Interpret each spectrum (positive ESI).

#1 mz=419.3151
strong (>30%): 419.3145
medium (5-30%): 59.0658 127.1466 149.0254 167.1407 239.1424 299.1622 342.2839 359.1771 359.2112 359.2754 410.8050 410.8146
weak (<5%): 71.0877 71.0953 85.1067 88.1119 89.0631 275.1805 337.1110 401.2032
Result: Ion formula C26H43O4+; adduct and structure open. This scan alone may not settle the call. Retention 1.0 min.

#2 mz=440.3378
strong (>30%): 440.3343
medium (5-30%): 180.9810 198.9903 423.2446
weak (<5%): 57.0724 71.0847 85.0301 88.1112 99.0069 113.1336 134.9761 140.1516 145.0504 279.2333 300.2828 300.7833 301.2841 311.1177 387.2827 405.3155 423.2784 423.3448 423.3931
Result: Low-mass fragments fit 113.1336 C8H17+, 88.1112 C5H14N+, 71.0847 C5H11+. Retention 1.0 min.

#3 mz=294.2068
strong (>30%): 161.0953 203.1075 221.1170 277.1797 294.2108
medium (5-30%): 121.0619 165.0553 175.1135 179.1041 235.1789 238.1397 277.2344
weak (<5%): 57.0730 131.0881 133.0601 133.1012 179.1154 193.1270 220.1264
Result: Tentative formulas, best first: C17H28NO3+, score 0.75. Assuming C17H28NO3+: fragments: 277.1797 C17H25O3+, 221.1170 C13H17O3+, 165.0553 C9H9O3+, 161.0953 C11H13O+, 133.1012 C10H13+. Mass differences fit NH3 to 277.1797. Retention 1.0 min.

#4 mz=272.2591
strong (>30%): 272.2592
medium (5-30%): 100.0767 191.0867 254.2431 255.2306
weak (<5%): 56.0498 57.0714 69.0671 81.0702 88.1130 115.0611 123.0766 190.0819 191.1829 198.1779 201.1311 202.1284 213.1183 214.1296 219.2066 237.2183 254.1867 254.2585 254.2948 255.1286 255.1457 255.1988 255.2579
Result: Ion formula C16H34NO2+; adduct and structure open. Retention 1.0 min.

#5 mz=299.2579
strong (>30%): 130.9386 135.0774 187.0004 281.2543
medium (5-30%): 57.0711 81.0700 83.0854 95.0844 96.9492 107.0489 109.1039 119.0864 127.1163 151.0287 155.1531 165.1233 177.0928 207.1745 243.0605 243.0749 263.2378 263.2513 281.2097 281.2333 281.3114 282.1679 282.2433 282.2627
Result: Ion formula C18H35O3+; adduct and structure open. This scan alone may not settle the call. Retention 1.0 min.

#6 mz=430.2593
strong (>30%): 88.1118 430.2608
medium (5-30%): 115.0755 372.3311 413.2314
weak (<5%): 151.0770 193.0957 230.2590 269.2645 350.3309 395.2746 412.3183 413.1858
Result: Tentative formulas, best first: C20H36N3O7+, score 0.16. Mass differences fit NH3 to 413.2314. Low-mass fragments fit 88.1118 C5H14N+. Retention 1.0 min.

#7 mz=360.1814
strong (>30%): 163.0748 [C10H11O2+]
medium (5-30%): 105.0338 [C7H5O+] 343.1555 [C20H23O5+] 360.1826 [precursor]
Result: [M+NH4]+ of C20H22O5; a weak lead is Di(propylene glycol) dibenzoate, CC(COCC(C)OC(=O)c1ccccc1)OC(=O)c1ccccc1 or something close to it. Confidence 0.58. Retention 0.9 min.
Structure candidates for C20H22O5 [M+NH4]+, most likely first: Di(propylene glycol) dibenzoate, CC(COCC(C)OC(=O)c1ccccc1)OC(=O)c1ccccc1 (0.40); 3-(3-benzoyloxypropoxy)propyl benzoate, O=C(OCCCOCCCOC(=O)c1ccccc1)c1ccccc1 (0.08); 2-(2-benzoyloxypropoxy)propyl benzoate, CC(COC(=O)c1ccccc1)OCC(C)OC(=O)c1ccccc1 (0.04); 2-(1-benzoyloxypropan-2-yloxy)propyl benzoate, CC(COC(=O)c1ccccc1)OC(C)COC(=O)c1ccccc1 (0.03); other (0.45)

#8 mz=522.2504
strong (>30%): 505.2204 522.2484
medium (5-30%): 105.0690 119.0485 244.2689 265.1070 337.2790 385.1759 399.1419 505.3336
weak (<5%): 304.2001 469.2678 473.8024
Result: Tentative formulas, best first: C22H40N3O9S+, score 0.30. Mass differences fit NH3 to 505.2204. Retention 1.0 min.

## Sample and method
Species: Mus musculus
Sample metadata: material: dorsal root ganglia; strain: C57BL/6; treatment: high-fat diet plus streptozotocin; time: 24 weeks of age
Title: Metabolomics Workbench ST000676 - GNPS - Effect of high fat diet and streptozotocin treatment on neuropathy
